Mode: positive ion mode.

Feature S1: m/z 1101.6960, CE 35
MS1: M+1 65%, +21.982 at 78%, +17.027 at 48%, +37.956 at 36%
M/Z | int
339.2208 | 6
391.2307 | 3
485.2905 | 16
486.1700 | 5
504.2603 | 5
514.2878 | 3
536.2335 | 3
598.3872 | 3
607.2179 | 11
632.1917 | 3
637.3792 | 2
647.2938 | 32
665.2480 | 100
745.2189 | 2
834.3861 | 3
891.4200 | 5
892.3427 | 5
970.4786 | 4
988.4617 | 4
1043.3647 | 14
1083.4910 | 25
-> Tentatively Aureobasidin A, CCC(C)C1NC(=O)C2CCCN2C(=O)C(Cc2ccccc2)N(C)C(=O)C(Cc2ccccc2)NC(=O)C(C(C)C)N(C)C(=O)C(C(C)CC)OC(=O)C(C(C)(C)O)N(C)C(=O)C(CC(C)C)NC(=O)C(C(C)C)N(C)C1=O or a related isomer (C60H92N8O11, [M+H]+). This scan alone may not settle the call. Confidence 0.52. Retention time: 35.5 min.
Ranked candidates for C60H92N8O11 [M+H]+: Aureobasidin A, CCC(C)C1NC(=O)C2CCCN2C(=O)C(Cc2ccccc2)N(C)C(=O)C(Cc2ccccc2)NC(=O)C(C(C)C)N(C)C(=O)C(C(C)CC)OC(=O)C(C(C)(C)O)N(C)C(=O)C(CC(C)C)NC(=O)C(C(C)C)N(C)C1=O, p=0.52; something else, p=0.48
Assigned peaks: 665.2480 C33H37N4O11+

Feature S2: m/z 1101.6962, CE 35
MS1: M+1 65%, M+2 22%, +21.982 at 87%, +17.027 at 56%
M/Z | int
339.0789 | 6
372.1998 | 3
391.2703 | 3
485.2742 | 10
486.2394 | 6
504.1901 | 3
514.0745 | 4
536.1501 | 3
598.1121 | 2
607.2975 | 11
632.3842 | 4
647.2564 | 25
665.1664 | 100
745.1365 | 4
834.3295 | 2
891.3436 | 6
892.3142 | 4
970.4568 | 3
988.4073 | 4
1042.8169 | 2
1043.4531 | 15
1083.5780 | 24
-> Best ion formula, uncertain: C60H93N8O11+. This scan alone may not settle the call. Some main peaks are unassigned, so the spectrum may be mixed. Retention time: 35.9 min.

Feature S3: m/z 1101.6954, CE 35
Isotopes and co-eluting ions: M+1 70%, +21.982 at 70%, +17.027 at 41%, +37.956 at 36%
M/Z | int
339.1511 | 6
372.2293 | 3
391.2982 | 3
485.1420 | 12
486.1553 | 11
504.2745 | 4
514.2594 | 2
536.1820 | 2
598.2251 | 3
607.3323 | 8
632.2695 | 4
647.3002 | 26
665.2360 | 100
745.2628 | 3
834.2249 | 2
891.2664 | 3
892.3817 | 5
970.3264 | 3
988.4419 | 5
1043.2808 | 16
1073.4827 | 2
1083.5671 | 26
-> Tentatively Aureobasidin A, CCC(C)C1NC(=O)C2CCCN2C(=O)C(Cc2ccccc2)N(C)C(=O)C(Cc2ccccc2)NC(=O)C(C(C)C)N(C)C(=O)C(C(C)CC)OC(=O)C(C(C)(C)O)N(C)C(=O)C(CC(C)C)NC(=O)C(C(C)C)N(C)C1=O or a related isomer (C60H92N8O11, [M+H]+). This scan alone may not settle the call. Confidence 0.52. Retention time: 35.7 min.
Ranked candidates for C60H92N8O11 [M+H]+: Aureobasidin A, CCC(C)C1NC(=O)C2CCCN2C(=O)C(Cc2ccccc2)N(C)C(=O)C(Cc2ccccc2)NC(=O)C(C(C)C)N(C)C(=O)C(C(C)CC)OC(=O)C(C(C)(C)O)N(C)C(=O)C(CC(C)C)NC(=O)C(C(C)C)N(C)C1=O, p=0.52; CCC(C)C1OC(=O)C(C(C)(C)O)N(C)C(=O)C(CC(C)C)NC(=O)C(C(C)C)N(C)C(=O)C(CC(C)C)NC(=O)C2CCCN2C(=O)C(Cc2ccccc2)N(C)C(=O)C(Cc2ccccc2)NC(=O)C(C(C)C)N(C)C1=O, p=0.06; CCC(C)C1NC(=O)C2CCCN2C(=O)C(Cc2ccccc2)N(C)C(=O)C(Cc2ccccc2)NC(=O)C(C(C)C)N(C)C(=O)C(C(C)CC)OC(=O)C(C(O)CC)N(C)C(=O)C(CC(C)C)NC(=O)C(C(C)C)N(C)C1=O, p=0.04; something else, p=0.38
Assigned peaks: 665.2360 C30H33N8O10+

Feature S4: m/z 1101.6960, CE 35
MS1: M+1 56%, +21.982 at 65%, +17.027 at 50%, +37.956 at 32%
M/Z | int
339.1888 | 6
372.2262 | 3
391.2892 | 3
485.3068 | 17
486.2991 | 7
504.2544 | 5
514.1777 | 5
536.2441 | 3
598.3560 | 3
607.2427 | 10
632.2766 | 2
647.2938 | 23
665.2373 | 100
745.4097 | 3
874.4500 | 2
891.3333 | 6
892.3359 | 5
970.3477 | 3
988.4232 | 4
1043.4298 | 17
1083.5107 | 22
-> Tentatively Aureobasidin A, CCC(C)C1NC(=O)C2CCCN2C(=O)C(Cc2ccccc2)N(C)C(=O)C(Cc2ccccc2)NC(=O)C(C(C)C)N(C)C(=O)C(C(C)CC)OC(=O)C(C(C)(C)O)N(C)C(=O)C(CC(C)C)NC(=O)C(C(C)C)N(C)C1=O or a related isomer (C60H92N8O11, [M+H]+). This scan alone may not settle the call. Confidence 0.52. Retention time: 35.7 min.
Ranked candidates for C60H92N8O11 [M+H]+: Aureobasidin A, CCC(C)C1NC(=O)C2CCCN2C(=O)C(Cc2ccccc2)N(C)C(=O)C(Cc2ccccc2)NC(=O)C(C(C)C)N(C)C(=O)C(C(C)CC)OC(=O)C(C(C)(C)O)N(C)C(=O)C(CC(C)C)NC(=O)C(C(C)C)N(C)C1=O, p=0.52; CCC(C)C1OC(=O)C(C(C)(C)O)N(C)C(=O)C(CC(C)C)NC(=O)C(C(C)C)N(C)C(=O)C(CC(C)C)NC(=O)C2CCCN2C(=O)C(Cc2ccccc2)N(C)C(=O)C(Cc2ccccc2)NC(=O)C(C(C)C)N(C)C1=O, p=0.06; CCC(C)C1NC(=O)C2CCCN2C(=O)C(Cc2ccccc2)N(C)C(=O)C(Cc2ccccc2)NC(=O)C(C(C)C)N(C)C(=O)C(C(C)CC)OC(=O)C(C(O)CC)N(C)C(=O)C(CC(C)C)NC(=O)C(C(C)C)N(C)C1=O, p=0.04; something else, p=0.38
Assigned peaks: 665.2373 C30H33N8O10+

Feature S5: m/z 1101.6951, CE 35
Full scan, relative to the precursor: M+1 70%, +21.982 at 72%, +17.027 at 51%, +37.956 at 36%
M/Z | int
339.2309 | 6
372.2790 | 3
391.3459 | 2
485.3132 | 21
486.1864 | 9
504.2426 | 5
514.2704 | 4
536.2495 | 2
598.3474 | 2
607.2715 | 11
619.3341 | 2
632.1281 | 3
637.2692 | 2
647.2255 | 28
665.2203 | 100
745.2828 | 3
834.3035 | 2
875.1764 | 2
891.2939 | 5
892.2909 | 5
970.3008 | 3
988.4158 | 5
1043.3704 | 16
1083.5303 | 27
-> Tentatively Aureobasidin A, CCC(C)C1NC(=O)C2CCCN2C(=O)C(Cc2ccccc2)N(C)C(=O)C(Cc2ccccc2)NC(=O)C(C(C)C)N(C)C(=O)C(C(C)CC)OC(=O)C(C(C)(C)O)N(C)C(=O)C(CC(C)C)NC(=O)C(C(C)C)N(C)C1=O or a related isomer (C60H92N8O11, [M+H]+). Confidence 0.56. Retention time: 35.9 min.
Ranked candidates for C60H92N8O11 [M+H]+: Aureobasidin A, CCC(C)C1NC(=O)C2CCCN2C(=O)C(Cc2ccccc2)N(C)C(=O)C(Cc2ccccc2)NC(=O)C(C(C)C)N(C)C(=O)C(C(C)CC)OC(=O)C(C(C)(C)O)N(C)C(=O)C(CC(C)C)NC(=O)C(C(C)C)N(C)C1=O, p=0.56; something else, p=0.44
Assigned peaks: 665.2203 C31H33N6O11+

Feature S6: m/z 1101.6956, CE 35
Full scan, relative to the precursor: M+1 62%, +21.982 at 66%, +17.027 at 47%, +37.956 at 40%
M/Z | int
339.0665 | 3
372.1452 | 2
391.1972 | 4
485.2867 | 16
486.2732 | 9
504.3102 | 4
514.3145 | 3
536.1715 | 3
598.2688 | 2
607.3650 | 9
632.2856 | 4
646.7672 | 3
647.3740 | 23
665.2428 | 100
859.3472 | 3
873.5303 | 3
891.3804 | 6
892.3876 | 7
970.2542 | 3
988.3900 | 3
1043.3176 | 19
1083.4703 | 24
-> Tentatively Aureobasidin A, CCC(C)C1NC(=O)C2CCCN2C(=O)C(Cc2ccccc2)N(C)C(=O)C(Cc2ccccc2)NC(=O)C(C(C)C)N(C)C(=O)C(C(C)CC)OC(=O)C(C(C)(C)O)N(C)C(=O)C(CC(C)C)NC(=O)C(C(C)C)N(C)C1=O or a related isomer (C60H92N8O11, [M+H]+). Confidence 0.52. Retention time: 35.7 min.
Ranked candidates for C60H92N8O11 [M+H]+: Aureobasidin A, CCC(C)C1NC(=O)C2CCCN2C(=O)C(Cc2ccccc2)N(C)C(=O)C(Cc2ccccc2)NC(=O)C(C(C)C)N(C)C(=O)C(C(C)CC)OC(=O)C(C(C)(C)O)N(C)C(=O)C(CC(C)C)NC(=O)C(C(C)C)N(C)C1=O, p=0.32; something else, p=0.68
Assigned peaks: 665.2428 C33H37N4O11+

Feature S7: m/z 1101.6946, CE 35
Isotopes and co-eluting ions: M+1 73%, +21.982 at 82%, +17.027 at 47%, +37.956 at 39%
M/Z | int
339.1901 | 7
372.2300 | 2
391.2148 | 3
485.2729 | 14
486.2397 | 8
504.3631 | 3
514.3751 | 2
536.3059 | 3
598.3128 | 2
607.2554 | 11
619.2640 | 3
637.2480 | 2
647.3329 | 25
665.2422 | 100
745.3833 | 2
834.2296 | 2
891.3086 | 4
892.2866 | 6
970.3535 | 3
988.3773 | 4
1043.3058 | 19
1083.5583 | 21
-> Tentatively Aureobasidin A, CCC(C)C1NC(=O)C2CCCN2C(=O)C(Cc2ccccc2)N(C)C(=O)C(Cc2ccccc2)NC(=O)C(C(C)C)N(C)C(=O)C(C(C)CC)OC(=O)C(C(C)(C)O)N(C)C(=O)C(CC(C)C)NC(=O)C(C(C)C)N(C)C1=O or a related isomer (C60H92N8O11, [M+H]+). Confidence 0.56. Retention time: 35.6 min.
Ranked candidates for C60H92N8O11 [M+H]+: Aureobasidin A, CCC(C)C1NC(=O)C2CCCN2C(=O)C(Cc2ccccc2)N(C)C(=O)C(Cc2ccccc2)NC(=O)C(C(C)C)N(C)C(=O)C(C(C)CC)OC(=O)C(C(C)(C)O)N(C)C(=O)C(CC(C)C)NC(=O)C(C(C)C)N(C)C1=O, p=0.56; something else, p=0.44
Assigned peaks: 665.2422 C33H37N4O11+

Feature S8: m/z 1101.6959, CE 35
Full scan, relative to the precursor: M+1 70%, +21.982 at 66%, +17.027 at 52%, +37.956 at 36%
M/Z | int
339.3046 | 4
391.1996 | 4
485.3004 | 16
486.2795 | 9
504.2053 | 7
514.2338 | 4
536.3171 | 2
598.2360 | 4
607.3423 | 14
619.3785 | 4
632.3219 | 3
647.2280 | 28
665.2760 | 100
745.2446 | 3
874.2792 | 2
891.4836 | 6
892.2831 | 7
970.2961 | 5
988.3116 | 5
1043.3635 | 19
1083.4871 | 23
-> Tentatively Aureobasidin A, CCC(C)C1NC(=O)C2CCCN2C(=O)C(Cc2ccccc2)N(C)C(=O)C(Cc2ccccc2)NC(=O)C(C(C)C)N(C)C(=O)C(C(C)CC)OC(=O)C(C(C)(C)O)N(C)C(=O)C(CC(C)C)NC(=O)C(C(C)C)N(C)C1=O or a related isomer (C60H92N8O11, [M+H]+). This scan alone may not settle the call. Confidence 0.52. Retention time: 35.9 min.
Ranked candidates for C60H92N8O11 [M+H]+: Aureobasidin A, CCC(C)C1NC(=O)C2CCCN2C(=O)C(Cc2ccccc2)N(C)C(=O)C(Cc2ccccc2)NC(=O)C(C(C)C)N(C)C(=O)C(C(C)CC)OC(=O)C(C(C)(C)O)N(C)C(=O)C(CC(C)C)NC(=O)C(C(C)C)N(C)C1=O, p=0.52; CCC(C)C1OC(=O)C(C(C)(C)O)N(C)C(=O)C(CC(C)C)NC(=O)C(C(C)C)N(C)C(=O)C(CC(C)C)NC(=O)C2CCCN2C(=O)C(Cc2ccccc2)N(C)C(=O)C(Cc2ccccc2)NC(=O)C(C(C)C)N(C)C1=O, p=0.03; something else, p=0.45
Assigned peaks: 891.4836 C47H67N6O11+; 647.2280 C34H35N2O11+

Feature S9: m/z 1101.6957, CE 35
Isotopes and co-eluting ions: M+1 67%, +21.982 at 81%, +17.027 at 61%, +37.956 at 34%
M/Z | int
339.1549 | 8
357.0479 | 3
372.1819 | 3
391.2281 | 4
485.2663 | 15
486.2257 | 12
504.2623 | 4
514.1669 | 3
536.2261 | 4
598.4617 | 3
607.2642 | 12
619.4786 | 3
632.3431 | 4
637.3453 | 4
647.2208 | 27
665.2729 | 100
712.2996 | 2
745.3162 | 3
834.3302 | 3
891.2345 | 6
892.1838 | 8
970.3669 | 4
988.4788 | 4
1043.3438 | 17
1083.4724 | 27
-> Tentatively Aureobasidin A, CCC(C)C1NC(=O)C2CCCN2C(=O)C(Cc2ccccc2)N(C)C(=O)C(Cc2ccccc2)NC(=O)C(C(C)C)N(C)C(=O)C(C(C)CC)OC(=O)C(C(C)(C)O)N(C)C(=O)C(CC(C)C)NC(=O)C(C(C)C)N(C)C1=O or a related isomer (C60H92N8O11, [M+H]+). This scan alone may not settle the call. Confidence 0.52. Retention time: 35.5 min.
Ranked candidates for C60H92N8O11 [M+H]+: Aureobasidin A, CCC(C)C1NC(=O)C2CCCN2C(=O)C(Cc2ccccc2)N(C)C(=O)C(Cc2ccccc2)NC(=O)C(C(C)C)N(C)C(=O)C(C(C)CC)OC(=O)C(C(C)(C)O)N(C)C(=O)C(CC(C)C)NC(=O)C(C(C)C)N(C)C1=O, p=0.52; something else, p=0.48

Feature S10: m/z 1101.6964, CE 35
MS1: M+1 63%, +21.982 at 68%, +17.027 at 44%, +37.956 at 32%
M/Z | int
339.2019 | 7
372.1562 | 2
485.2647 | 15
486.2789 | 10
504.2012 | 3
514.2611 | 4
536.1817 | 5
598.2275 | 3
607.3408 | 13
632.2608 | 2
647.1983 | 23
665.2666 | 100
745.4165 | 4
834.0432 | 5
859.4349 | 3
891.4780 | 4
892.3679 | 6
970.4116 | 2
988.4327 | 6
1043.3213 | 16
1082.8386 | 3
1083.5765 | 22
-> Tentatively Aureobasidin A, CCC(C)C1NC(=O)C2CCCN2C(=O)C(Cc2ccccc2)N(C)C(=O)C(Cc2ccccc2)NC(=O)C(C(C)C)N(C)C(=O)C(C(C)CC)OC(=O)C(C(C)(C)O)N(C)C(=O)C(CC(C)C)NC(=O)C(C(C)C)N(C)C1=O or a related isomer (C60H92N8O11, [M+H]+). Confidence 0.56. Retention time: 35.6 min.
Ranked candidates for C60H92N8O11 [M+H]+: Aureobasidin A, CCC(C)C1NC(=O)C2CCCN2C(=O)C(Cc2ccccc2)N(C)C(=O)C(Cc2ccccc2)NC(=O)C(C(C)C)N(C)C(=O)C(C(C)CC)OC(=O)C(C(C)(C)O)N(C)C(=O)C(CC(C)C)NC(=O)C(C(C)C)N(C)C1=O, p=0.56; something else, p=0.44
Assigned peaks: 891.4780 C47H67N6O11+; 647.1983 C32H31N4O11+

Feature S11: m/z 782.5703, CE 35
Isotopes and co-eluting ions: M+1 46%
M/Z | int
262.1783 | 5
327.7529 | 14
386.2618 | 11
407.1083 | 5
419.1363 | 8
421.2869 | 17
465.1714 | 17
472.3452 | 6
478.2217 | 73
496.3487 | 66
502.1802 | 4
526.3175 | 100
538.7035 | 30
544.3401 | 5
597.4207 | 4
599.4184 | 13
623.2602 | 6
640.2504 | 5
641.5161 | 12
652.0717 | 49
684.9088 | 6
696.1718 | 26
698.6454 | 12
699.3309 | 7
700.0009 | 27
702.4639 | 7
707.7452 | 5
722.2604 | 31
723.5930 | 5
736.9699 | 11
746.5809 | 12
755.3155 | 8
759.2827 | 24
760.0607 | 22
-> Best ion formula, uncertain: C44H81NO8P+. Some main peaks are unassigned, so the spectrum may be mixed. Retention time: 35.5 min.

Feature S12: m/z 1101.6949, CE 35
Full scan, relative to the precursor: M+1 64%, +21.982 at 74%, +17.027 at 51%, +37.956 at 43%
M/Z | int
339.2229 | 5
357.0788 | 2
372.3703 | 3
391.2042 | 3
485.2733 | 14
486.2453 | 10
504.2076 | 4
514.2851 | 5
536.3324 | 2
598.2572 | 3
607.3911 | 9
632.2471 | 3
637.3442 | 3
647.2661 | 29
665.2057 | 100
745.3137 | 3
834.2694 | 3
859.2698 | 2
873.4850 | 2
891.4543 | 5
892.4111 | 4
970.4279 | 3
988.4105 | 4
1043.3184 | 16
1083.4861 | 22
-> Tentatively Aureobasidin A, CCC(C)C1NC(=O)C2CCCN2C(=O)C(Cc2ccccc2)N(C)C(=O)C(Cc2ccccc2)NC(=O)C(C(C)C)N(C)C(=O)C(C(C)CC)OC(=O)C(C(C)(C)O)N(C)C(=O)C(CC(C)C)NC(=O)C(C(C)C)N(C)C1=O or a related isomer (C60H92N8O11, [M+H]+). This scan alone may not settle the call. Confidence 0.52. Retention time: 35.8 min.
Ranked candidates for C60H92N8O11 [M+H]+: Aureobasidin A, CCC(C)C1NC(=O)C2CCCN2C(=O)C(Cc2ccccc2)N(C)C(=O)C(Cc2ccccc2)NC(=O)C(C(C)C)N(C)C(=O)C(C(C)CC)OC(=O)C(C(C)(C)O)N(C)C(=O)C(CC(C)C)NC(=O)C(C(C)C)N(C)C1=O, p=0.52; CCC(C)C1OC(=O)C(C(C)(C)O)N(C)C(=O)C(CC(C)C)NC(=O)C(C(C)C)N(C)C(=O)C(CC(C)C)NC(=O)C2CCCN2C(=O)C(Cc2ccccc2)N(C)C(=O)C(Cc2ccccc2)NC(=O)C(C(C)C)N(C)C1=O, p=0.03; something else, p=0.45
Assigned peaks: 891.4543 C45H63N8O11+

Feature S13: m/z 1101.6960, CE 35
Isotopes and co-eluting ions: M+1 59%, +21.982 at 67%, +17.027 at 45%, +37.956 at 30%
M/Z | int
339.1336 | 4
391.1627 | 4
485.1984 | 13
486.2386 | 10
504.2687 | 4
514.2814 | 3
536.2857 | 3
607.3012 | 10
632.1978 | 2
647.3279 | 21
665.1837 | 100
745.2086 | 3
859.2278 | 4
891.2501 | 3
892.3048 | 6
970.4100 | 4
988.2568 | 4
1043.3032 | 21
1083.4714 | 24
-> Best ion formula, uncertain: C60H93N8O11+. This scan alone may not settle the call. Some main peaks are unassigned, so the spectrum may be mixed. Retention time: 35.8 min.

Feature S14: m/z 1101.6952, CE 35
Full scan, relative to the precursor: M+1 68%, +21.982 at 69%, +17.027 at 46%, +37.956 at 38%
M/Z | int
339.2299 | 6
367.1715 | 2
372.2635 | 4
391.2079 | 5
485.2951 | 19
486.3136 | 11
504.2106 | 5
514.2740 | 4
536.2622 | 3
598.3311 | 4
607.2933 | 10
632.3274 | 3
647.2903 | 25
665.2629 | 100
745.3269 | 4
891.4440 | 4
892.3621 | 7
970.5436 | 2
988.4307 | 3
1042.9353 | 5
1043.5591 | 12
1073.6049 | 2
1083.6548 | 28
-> Tentatively Aureobasidin A, CCC(C)C1NC(=O)C2CCCN2C(=O)C(Cc2ccccc2)N(C)C(=O)C(Cc2ccccc2)NC(=O)C(C(C)C)N(C)C(=O)C(C(C)CC)OC(=O)C(C(C)(C)O)N(C)C(=O)C(CC(C)C)NC(=O)C(C(C)C)N(C)C1=O or a related isomer (C60H92N8O11, [M+H]+). This scan alone may not settle the call. Confidence 0.52. Retention time: 35.6 min.
Ranked candidates for C60H92N8O11 [M+H]+: Aureobasidin A, CCC(C)C1NC(=O)C2CCCN2C(=O)C(Cc2ccccc2)N(C)C(=O)C(Cc2ccccc2)NC(=O)C(C(C)C)N(C)C(=O)C(C(C)CC)OC(=O)C(C(C)(C)O)N(C)C(=O)C(CC(C)C)NC(=O)C(C(C)C)N(C)C1=O, p=0.52; something else, p=0.48

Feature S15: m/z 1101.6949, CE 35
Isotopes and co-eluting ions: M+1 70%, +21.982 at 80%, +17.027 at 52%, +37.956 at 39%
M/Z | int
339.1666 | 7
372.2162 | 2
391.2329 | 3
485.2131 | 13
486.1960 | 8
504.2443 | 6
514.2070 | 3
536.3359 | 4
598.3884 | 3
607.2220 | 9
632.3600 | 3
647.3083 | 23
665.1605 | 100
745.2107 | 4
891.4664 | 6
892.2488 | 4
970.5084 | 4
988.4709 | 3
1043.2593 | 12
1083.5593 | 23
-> Best ion formula, uncertain: C60H93N8O11+. This scan alone may not settle the call. Some main peaks are unassigned, so the spectrum may be mixed. Retention time: 35.8 min.

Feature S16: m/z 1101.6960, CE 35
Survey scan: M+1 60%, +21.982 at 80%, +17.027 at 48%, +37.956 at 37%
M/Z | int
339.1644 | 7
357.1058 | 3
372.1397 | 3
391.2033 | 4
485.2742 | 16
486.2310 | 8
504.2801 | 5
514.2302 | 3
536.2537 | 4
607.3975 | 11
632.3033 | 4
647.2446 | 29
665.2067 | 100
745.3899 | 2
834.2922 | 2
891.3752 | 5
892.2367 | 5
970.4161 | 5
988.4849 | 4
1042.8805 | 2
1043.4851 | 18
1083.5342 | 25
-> Best ion formula, uncertain: C60H93N8O11+. Confidence 0.66. Retention time: 35.8 min.
Ranked candidates for C60H92N8O11 [M+H]+: Aureobasidin A, CCC(C)C1NC(=O)C2CCCN2C(=O)C(Cc2ccccc2)N(C)C(=O)C(Cc2ccccc2)NC(=O)C(C(C)C)N(C)C(=O)C(C(C)CC)OC(=O)C(C(C)(C)O)N(C)C(=O)C(CC(C)C)NC(=O)C(C(C)C)N(C)C1=O, p=0.30; something else, p=0.70

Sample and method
Organism listed for the study: Spinacia oleracea
Mass spectrometer: LTQ-FT (Thermo Fisher Scientific)
Sample: organism: Spinacia oleracea; cultivar: Wasesaradaakari; tissue: leaf; treatment: UV cut film
Repository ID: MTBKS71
